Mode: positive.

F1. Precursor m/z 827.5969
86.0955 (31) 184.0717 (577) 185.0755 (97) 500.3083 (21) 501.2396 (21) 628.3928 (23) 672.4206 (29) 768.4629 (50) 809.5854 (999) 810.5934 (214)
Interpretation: Likely the lipid PC 38:4;O (C46H84NO9P, [M+H]+). What was isolated is the M+1 isotope of that ion. (p = 0.75).

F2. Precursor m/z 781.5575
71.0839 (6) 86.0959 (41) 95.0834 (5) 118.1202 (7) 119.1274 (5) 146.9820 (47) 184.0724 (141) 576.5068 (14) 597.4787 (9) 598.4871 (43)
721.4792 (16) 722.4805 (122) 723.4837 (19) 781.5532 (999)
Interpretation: Mass differences fit C3H9N to 722.4805. By mass alone: 86.0959 C5H12N+.

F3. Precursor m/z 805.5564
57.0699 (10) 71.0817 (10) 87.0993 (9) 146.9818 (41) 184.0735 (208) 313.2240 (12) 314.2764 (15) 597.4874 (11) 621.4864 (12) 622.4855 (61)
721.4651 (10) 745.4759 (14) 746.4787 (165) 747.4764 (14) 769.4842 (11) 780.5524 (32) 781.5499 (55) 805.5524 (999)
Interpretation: Mass differences fit C3H9N to 746.4787. By mass alone: 57.0699 C4H9+.

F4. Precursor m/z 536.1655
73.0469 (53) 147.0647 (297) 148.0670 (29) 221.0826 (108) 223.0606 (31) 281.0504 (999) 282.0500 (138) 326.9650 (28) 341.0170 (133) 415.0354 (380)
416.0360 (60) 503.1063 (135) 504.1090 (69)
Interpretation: Likely siloxane background ion. (p = 0.95).

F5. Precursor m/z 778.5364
57.0698 (7)[C4H9+] 83.0849 (7)[C6H11+] 86.0962 (36)[C5H12N+] 99.1154 (7) 146.9810 (30)[C2H5NaO4P+] 573.4788 (5) 595.4664 (68) 596.4699 (19) 692.5093 (6) 719.4599 (165)[C39H69NaO8P+ loss of C3H9N]
720.4666 (27)[C39H70NaO8P+•] 751.5791 (8) 778.5344 (999)[C42H78NNaO8P+ (precursor)]
Interpretation: Likely the lipid PC 34:3 (C42H78NO8P, [M+Na]+). Another ion of the same compound would help confirm this. (p = 0.83).

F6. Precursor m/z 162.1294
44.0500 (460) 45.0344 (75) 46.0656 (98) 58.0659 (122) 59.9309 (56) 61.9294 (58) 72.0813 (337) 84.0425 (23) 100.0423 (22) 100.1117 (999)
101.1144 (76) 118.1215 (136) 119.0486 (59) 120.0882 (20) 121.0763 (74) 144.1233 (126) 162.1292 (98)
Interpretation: By mass alone: 100.1117 C6H14N+, 58.0659 C3H8N+, 44.0500 C2H6N+.

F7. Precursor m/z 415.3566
57.0701 (72)[C4H9+] 71.0853 (46)[C5H11+] 85.1013 (25) 95.0858 (21) 150.0666 (122)[C9H10O2+•] 151.0747 (999)[C9H11O2+] 152.0816 (82) 164.0820 (27) 165.0896 (27) 177.0899 (197)[C11H13O2+]
191.1060 (318)[C12H15O2+] 205.1210 (121)[C13H17O2+] 219.1365 (36) 415.3541 (55)[C28H47O2+ (precursor)]
Interpretation: Ion formula probably C28H47O2+. Class: Prenol lipids. A better scan would help confirm this. (p = 0.86).
Possible structures for C28H46O2 [M+H]+ (probability): CC(C)=CCCC(C)CCCC(C)CCCC1(C)CCc2cc(O)c(C)c(C)c2O1: 23%; CC(C)=CCCC(C)CCCC(C)CCCC1(C)CCc2c(C)c(O)cc(C)c2O1: 11%; none of these: 66%

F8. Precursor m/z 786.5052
111.1147 (41) 143.0820 (18) 164.0076 (129)[C2H8NNaO4P+] 184.0707 (26) 395.2148 (19)[C16H37NaO7P+] 433.0016 (18) 604.4742 (15) 609.4886 (19)[C40H65O4+ loss of C3H9NNaO4P] 623.4996 (53) 640.8661 (20)
645.4791 (103) 646.4903 (26) 663.4855 (15)[C41H69NaO3P+ loss of C2H5NO5] 727.4645 (54) 743.4622 (136)[C41H69NaO8P+ loss of C2H5N] 743.5246 (25) 767.5407 (22) 786.5049 (999)[C43H74NNaO8P+ (precursor)]
Interpretation: Ion formula probably C43H74NNaO8P+. Class: Glycerophospholipids. (p = 0.74).

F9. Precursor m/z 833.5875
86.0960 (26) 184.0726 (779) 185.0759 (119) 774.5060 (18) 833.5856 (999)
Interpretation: Likely the lipid PC 40:7 (C48H82NO8P, [M+H]+). What was isolated is the M+1 isotope of that ion. (p = 0.84).

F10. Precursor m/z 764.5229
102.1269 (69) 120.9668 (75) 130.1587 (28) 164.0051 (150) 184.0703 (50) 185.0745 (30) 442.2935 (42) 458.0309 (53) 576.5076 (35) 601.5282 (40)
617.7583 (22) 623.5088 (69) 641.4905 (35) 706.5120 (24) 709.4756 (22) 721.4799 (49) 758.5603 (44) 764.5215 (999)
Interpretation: Ion formula probably C43H75NO8P+.

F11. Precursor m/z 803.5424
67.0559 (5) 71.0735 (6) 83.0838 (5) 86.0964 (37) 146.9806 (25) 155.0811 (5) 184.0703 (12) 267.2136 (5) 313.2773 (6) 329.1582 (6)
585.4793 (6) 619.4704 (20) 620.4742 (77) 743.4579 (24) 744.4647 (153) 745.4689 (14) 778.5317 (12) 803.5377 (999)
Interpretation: A weak lead: PC 36:5, C44H78NO8P, [M+Na]+. What was isolated is the M+1 isotope of that ion. (p = 0.57).

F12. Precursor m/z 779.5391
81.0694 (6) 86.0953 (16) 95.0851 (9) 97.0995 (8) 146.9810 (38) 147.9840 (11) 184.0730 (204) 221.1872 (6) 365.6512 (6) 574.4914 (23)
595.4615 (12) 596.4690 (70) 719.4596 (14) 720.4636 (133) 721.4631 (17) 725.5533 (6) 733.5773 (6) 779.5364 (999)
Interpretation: Mass differences fit C3H9N to 720.4636. By mass alone: 86.0953 C5H12N+.

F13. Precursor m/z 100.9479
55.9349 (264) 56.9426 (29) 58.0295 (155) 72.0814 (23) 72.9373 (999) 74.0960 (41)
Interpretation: Likely inorganic or metal-containing ion. (p = 0.80).

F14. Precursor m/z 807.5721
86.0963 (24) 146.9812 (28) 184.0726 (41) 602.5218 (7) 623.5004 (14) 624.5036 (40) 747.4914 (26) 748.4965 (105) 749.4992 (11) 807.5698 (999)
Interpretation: Mass differences fit C3H9N to 748.4965. By mass alone: 86.0963 C5H12N+.

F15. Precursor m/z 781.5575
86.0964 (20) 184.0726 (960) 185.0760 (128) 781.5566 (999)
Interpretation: [M+H]+ of PC 36:5, C44H78NO8P. What was isolated is the M+1 isotope of that ion. (p = 0.91).

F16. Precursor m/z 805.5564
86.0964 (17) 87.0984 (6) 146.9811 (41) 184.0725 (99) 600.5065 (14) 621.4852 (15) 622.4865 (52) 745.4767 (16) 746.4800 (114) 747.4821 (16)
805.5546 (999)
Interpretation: Mass differences fit C3H9N to 746.4800. By mass alone: 86.0964 C5H12N+.

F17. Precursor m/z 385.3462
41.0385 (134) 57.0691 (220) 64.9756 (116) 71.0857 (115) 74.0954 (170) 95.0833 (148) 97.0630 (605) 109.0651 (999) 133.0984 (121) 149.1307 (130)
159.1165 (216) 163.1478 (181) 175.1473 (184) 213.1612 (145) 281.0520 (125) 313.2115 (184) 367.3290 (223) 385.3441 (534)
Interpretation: Ion formula C27H45O+; adduct and structure open.

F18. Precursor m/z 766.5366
57.0707 (6) 71.0716 (7) 86.0952 (30)[C5H12N+] 87.0979 (6) 97.1005 (10)[C7H13+] 146.9808 (46)[C2H5NaO4P+] 184.0728 (9) 376.1677 (6) 494.2792 (16) 583.4709 (48)
584.4622 (16) 693.4857 (6) 707.4626 (188)[C38H69NaO8P+ loss of C3H9N] 708.4617 (36) 751.5775 (9) 752.5715 (21) 753.5767 (20) 766.5339 (999)[C41H78NNaO8P+ (precursor)]
Interpretation: Ion formula probably C41H78NNaO8P+.

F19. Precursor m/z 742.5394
159.1147 (23) 184.0726 (127)[C5H15NO4P+] 306.2749 (22) 601.5169 (999)[C39H69O4+ loss of C2H8NO4P] 602.5193 (173) 742.5336 (95)[C41H77NO8P+ (precursor)]
Interpretation: Ion formula probably C41H77NO8P+. Class: Glycerophospholipids. (p = 0.83).

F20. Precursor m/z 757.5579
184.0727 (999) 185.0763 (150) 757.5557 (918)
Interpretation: Likely the lipid PC 34:3 (C42H78NO8P, [M+H]+). What was isolated is the M+1 isotope of that ion. (p = 0.86).

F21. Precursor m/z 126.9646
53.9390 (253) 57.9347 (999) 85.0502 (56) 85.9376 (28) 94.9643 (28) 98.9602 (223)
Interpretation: Likely inorganic or metal-containing ion. (p = 0.80).

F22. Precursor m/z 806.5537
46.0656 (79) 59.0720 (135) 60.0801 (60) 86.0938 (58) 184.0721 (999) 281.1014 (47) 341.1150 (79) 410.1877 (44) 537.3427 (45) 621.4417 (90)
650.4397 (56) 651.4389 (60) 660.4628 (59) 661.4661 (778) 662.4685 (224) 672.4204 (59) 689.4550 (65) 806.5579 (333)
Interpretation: By mass alone: 60.0801 C3H10N+, 46.0656 C2H8N+.

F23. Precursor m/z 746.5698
184.0730 (999)[C5H15NO4P+] 746.5704 (715)[C41H81NO8P+ (precursor)]
Interpretation: C41H81NO8P+; most likely C41H80NO8P as [M+H]+. No structure assigned. Class: Glycerophospholipids. (p = 0.91).

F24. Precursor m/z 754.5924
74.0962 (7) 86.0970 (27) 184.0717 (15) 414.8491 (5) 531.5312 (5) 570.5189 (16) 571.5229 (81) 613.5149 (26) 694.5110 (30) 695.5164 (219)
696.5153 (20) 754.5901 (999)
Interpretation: Likely the lipid SM 36:1;O2 (C41H83N2O6P, [M+Na]+). What was isolated is the M+1 isotope of that ion. (p = 0.72).

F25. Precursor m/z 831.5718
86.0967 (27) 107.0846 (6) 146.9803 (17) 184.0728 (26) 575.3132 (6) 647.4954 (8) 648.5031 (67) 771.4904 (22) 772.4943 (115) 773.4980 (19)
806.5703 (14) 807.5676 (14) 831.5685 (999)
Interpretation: Mass differences fit C3H9N to 772.4943. By mass alone: 86.0967 C5H12N+.

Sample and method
Sample origin: Homo sapiens
Mass spectrometer: 6545 Q-TOF LC/MS
Title: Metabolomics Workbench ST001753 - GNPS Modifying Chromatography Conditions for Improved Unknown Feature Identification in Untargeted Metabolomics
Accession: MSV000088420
